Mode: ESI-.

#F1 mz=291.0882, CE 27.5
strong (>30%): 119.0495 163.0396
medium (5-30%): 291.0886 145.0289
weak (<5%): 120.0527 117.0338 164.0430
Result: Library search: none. No confident formula.

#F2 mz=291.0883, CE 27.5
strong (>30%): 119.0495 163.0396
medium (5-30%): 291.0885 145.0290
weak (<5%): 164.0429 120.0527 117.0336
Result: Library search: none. No confident formula.

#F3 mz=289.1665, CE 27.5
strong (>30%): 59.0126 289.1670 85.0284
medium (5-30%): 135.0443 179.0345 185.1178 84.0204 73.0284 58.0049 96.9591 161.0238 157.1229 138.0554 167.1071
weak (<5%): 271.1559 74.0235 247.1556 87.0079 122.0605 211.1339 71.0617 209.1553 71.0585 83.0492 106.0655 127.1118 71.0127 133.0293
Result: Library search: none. Candidate ion formulas, none certain: C15H21N4O2- (82% of fragment height). The first would be C15H22N4O2 as [M-H]-. If C15H21N4O2-: assigned ions: 157.1229 C9H17O2-, 122.0605 C7H8NO-.

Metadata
Study organism: Solidago canadensis
Mass spectrometer: Q Exactive
Study: Reference metabolome of Solidago canadensis, several tissues, redundant spectra removed
